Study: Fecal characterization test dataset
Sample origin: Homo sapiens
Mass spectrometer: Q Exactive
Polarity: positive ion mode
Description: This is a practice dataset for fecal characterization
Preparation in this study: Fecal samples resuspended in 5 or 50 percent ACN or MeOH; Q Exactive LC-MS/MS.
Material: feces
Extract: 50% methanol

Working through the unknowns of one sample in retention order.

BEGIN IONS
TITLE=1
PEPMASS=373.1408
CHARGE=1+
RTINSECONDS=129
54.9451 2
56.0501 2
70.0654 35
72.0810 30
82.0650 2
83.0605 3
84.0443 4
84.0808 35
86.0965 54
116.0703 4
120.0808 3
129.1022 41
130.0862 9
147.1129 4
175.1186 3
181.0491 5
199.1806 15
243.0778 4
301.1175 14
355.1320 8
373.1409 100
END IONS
Small ions: 147.1129 C6H15N2O2+, 130.0862 C6H12NO2+, 129.1022 C6H13N2O+, 116.0703 C5H10NO2+, 86.0965 C5H12N+, 84.0808 C5H10N+, 72.0810 C4H10N+, 70.0654 C4H8N+.

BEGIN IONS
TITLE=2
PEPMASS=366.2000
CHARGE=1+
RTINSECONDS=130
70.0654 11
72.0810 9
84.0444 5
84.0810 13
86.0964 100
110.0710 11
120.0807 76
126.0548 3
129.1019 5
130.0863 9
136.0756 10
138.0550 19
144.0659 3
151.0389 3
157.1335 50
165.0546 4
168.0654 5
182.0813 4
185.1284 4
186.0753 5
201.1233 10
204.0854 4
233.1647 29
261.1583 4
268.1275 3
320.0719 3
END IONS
Likely formula C18H27N3O5 ([M+H]+, ion C18H28N3O5+). Estimated probability 0.98.
Chance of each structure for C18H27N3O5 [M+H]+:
  14% Leu-Phe-Ser, CC(C)CC(N)C(=O)NC(Cc1ccccc1)C(=O)NC(CO)C(=O)O
  3% Phe-Leu-Ser, CC(C)CC(NC(=O)C(N)Cc1ccccc1)C(=O)NC(CO)C(=O)O
  83% none of these

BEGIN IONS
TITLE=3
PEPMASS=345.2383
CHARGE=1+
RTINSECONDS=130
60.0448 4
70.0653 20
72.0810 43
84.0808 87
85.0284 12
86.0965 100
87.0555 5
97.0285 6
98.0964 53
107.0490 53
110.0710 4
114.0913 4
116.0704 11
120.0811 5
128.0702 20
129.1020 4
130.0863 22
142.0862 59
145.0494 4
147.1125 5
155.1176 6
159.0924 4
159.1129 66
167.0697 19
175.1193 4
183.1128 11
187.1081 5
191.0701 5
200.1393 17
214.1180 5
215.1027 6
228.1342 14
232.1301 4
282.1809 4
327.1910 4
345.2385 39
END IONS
Tentative composition C17H33N2O5+. The call may need more than this one scan. Estimated probability 0.57.

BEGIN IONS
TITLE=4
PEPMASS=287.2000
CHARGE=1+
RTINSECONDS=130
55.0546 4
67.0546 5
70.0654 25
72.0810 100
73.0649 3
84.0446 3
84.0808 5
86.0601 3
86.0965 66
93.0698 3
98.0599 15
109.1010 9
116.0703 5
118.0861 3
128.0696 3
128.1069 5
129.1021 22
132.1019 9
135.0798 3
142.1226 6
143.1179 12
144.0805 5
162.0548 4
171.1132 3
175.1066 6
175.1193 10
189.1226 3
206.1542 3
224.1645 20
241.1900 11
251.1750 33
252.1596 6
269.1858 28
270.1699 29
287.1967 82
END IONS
Small ions: 109.1010 C8H13+, 86.0965 C5H12N+, 72.0810 C4H10N+, 70.0654 C4H8N+, 67.0546 C5H7+.

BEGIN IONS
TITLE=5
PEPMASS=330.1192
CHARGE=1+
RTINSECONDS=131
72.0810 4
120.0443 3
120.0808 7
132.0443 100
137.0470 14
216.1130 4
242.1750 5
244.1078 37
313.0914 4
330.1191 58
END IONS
Small ions: 120.0808 C8H10N+.

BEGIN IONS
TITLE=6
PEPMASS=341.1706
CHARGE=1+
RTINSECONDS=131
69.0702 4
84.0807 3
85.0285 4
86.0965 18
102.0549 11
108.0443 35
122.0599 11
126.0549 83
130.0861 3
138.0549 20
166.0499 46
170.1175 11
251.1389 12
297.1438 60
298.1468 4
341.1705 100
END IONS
Likely metal adduct ion. Estimated probability 0.56.

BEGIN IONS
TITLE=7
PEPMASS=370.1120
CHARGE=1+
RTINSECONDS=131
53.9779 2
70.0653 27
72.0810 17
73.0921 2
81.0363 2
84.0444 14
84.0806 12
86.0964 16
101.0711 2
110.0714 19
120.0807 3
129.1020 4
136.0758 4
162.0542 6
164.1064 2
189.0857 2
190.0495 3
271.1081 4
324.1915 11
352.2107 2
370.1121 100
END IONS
Precursor loses C6H12O6 to 190.0495. Small ions: 136.0758 C8H10NO+, 129.1020 C6H13N2O+, 110.0714 C5H8N3+, 86.0964 C5H12N+, 84.0806 C5H10N+, 84.0444 C4H6NO+, 72.0810 C4H10N+, 70.0653 C4H8N+.

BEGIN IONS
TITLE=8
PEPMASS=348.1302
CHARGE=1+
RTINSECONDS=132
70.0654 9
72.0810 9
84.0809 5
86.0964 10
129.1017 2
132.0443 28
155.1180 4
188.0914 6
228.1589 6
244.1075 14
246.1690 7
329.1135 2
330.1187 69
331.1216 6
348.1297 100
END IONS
Candidate ion formulas, none certain: C15H18N5O5+ 0.58. The first would be C15H17N5O5 as [M+H]+. Small ions: 155.1180 C8H15N2O+, 86.0964 C5H12N+, 84.0809 C5H10N+, 72.0810 C4H10N+, 70.0654 C4H8N+.

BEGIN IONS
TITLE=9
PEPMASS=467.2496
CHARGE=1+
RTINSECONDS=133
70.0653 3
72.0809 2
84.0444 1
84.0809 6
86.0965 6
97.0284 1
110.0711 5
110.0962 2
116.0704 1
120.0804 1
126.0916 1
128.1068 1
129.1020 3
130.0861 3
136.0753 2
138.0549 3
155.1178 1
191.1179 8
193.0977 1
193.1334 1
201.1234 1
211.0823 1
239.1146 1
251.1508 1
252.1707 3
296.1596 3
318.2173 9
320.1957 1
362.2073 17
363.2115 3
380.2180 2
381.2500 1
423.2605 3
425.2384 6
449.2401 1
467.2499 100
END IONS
Tentative composition C22H35N4O7+. Estimated probability 0.74.

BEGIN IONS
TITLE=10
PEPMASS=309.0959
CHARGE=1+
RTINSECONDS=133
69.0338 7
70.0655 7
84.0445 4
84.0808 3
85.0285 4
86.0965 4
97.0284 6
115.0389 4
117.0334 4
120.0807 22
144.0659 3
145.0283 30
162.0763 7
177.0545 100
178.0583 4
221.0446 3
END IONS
Precursor loses C5H8O4 to 177.0545. Small ions: 162.0763 C6H12NO4+, 120.0807 C8H10N+, 97.0284 C5H5O2+, 70.0655 C4H8N+, 69.0338 C4H5O+.

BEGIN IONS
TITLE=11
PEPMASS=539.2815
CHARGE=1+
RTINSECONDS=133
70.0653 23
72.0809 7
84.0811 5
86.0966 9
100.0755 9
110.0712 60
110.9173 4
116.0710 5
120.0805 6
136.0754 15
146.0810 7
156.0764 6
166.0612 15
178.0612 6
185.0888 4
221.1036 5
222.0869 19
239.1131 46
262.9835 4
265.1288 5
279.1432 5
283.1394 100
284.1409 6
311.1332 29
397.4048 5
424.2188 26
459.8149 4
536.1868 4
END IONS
Tentative composition C24H39N6O8+. Estimated probability 0.59.

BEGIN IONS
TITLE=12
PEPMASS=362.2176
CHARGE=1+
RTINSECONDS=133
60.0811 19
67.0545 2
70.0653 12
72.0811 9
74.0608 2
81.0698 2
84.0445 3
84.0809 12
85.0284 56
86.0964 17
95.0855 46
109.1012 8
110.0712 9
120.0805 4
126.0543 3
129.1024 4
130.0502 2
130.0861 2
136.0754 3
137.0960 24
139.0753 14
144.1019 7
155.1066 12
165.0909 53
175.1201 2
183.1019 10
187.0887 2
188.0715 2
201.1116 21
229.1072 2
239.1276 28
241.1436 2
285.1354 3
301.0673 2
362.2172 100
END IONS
Probably CAR 10:1;O3, C17H31NO7, as [M+H]+. Estimated probability 0.88.

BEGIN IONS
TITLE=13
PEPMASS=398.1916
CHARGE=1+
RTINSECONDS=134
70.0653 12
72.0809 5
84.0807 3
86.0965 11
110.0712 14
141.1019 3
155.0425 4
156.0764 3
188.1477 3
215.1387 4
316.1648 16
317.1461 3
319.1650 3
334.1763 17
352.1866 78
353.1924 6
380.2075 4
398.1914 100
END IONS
Tentative composition C18H28N3O7+. Estimated probability 0.64.

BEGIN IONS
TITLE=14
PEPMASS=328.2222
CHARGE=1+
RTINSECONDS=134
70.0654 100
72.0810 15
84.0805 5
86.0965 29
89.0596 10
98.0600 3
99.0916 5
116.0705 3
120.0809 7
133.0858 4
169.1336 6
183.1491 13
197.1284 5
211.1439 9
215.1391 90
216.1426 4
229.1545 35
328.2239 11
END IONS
[M+H]+ of C16H29N3O4; a weak lead is CCC(C)C(NC(=O)C1CCCN1C(=O)C(N)C(C)C)C(=O)O or something close to it. Estimated probability 0.52.
Chance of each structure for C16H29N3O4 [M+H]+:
  28% Ile-Pro-Val, CCC(C)C(N)C(=O)N1CCCC1C(=O)NC(C(=O)O)C(C)C
  10% Leu-Pro-Val, CC(C)CC(N)C(=O)N1CCCC1C(=O)NC(C(=O)O)C(C)C
  3% CCC(C)C(NC(=O)C1CCCN1C(=O)C(N)C(C)C)C(=O)O
  59% none of these

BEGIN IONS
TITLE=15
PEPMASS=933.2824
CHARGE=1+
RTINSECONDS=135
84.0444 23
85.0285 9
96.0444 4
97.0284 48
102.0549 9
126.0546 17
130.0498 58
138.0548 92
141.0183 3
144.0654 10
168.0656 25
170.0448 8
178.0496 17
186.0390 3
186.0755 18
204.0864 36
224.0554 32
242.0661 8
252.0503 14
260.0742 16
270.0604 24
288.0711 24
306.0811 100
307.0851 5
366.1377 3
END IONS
Small ions: 168.0656 C8H10NO3+, 144.0654 C6H10NO3+, 138.0548 C7H8NO2+, 130.0498 C5H8NO3+, 126.0546 C6H8NO2+, 97.0284 C5H5O2+, 85.0285 C4H5O2+, 84.0444 C4H6NO+.
